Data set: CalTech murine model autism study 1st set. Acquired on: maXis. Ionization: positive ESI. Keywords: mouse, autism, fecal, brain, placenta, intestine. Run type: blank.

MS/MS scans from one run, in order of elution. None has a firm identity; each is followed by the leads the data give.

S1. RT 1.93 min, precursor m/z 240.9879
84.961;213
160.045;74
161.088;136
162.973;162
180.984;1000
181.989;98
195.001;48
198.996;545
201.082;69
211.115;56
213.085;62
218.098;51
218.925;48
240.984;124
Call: Likely inorganic or metal-containing ion. This scan alone may not settle the call.

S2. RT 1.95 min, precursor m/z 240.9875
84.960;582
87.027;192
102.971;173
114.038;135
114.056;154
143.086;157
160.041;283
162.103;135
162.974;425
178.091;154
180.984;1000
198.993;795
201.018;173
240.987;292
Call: Likely inorganic or metal-containing ion. This scan alone may not settle the call.

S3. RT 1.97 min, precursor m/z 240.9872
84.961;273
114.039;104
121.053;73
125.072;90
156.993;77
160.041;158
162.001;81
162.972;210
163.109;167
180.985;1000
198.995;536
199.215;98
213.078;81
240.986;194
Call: Likely inorganic or metal-containing ion. This scan alone may not settle the call.

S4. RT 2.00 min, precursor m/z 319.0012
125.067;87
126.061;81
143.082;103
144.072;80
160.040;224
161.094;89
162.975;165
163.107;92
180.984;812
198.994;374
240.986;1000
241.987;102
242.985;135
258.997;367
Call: Probably not a sample metabolite as such: iron adduct ion, FeC6H17NO8S+.

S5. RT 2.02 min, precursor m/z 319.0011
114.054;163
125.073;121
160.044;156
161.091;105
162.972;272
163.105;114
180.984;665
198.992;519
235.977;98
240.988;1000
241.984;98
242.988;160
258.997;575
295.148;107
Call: Probably not a sample metabolite as such: iron adduct ion, FeC6H17NO8S+.

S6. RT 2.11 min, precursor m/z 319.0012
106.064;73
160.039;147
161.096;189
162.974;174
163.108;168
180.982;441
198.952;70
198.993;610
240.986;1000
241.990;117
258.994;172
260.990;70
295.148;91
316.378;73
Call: Low-mass fragments fit 106.064 C7H8N+.

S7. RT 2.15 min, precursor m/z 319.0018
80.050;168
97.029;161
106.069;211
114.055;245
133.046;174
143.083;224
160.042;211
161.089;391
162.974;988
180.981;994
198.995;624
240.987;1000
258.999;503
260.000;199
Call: Low-mass fragments fit 114.055 C5H8NO2+, 97.029 C5H5O2+, 80.050 C5H6N+.

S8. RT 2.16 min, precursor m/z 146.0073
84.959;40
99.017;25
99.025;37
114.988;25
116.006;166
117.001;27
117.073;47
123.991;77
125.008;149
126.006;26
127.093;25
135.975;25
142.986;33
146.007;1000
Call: Not annotated.

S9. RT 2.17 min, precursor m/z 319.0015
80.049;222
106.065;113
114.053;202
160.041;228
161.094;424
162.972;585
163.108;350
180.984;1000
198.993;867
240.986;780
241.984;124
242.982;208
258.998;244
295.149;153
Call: Low-mass fragments fit 106.065 C7H8N+, 80.049 C5H6N+.

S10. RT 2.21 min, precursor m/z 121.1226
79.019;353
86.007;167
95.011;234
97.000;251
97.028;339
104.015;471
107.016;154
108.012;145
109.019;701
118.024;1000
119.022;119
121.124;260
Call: Tentative composition C6H17O2+. Another ion of the same compound would help confirm this. Some main peaks are unassigned, so the spectrum may be mixed.

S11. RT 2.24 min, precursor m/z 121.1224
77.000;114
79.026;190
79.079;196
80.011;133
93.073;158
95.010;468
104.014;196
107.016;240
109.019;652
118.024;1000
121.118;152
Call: Tentative composition C6H17O2+. Another ion of the same compound would help confirm this. Some main peaks are unassigned, so the spectrum may be mixed.

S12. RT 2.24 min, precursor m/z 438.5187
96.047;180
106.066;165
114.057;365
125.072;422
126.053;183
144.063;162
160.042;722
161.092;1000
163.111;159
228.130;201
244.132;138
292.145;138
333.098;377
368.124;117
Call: Low-mass fragments fit 106.066 C7H8N+.

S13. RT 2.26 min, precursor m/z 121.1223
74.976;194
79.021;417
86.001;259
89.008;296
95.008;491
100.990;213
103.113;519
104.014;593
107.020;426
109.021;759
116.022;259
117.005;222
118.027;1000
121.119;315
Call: Tentative composition C6H17O2+. Another ion of the same compound would help confirm this. Some main peaks are unassigned, so the spectrum may be mixed.

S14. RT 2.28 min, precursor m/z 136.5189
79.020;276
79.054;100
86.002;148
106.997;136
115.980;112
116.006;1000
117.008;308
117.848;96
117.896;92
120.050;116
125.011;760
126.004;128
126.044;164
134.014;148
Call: No confident match or formula.

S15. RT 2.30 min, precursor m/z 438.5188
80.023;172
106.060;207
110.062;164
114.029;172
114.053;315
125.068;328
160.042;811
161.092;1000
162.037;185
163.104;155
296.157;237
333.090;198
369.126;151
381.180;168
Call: Low-mass fragments fit 80.023 C3H2N3+.
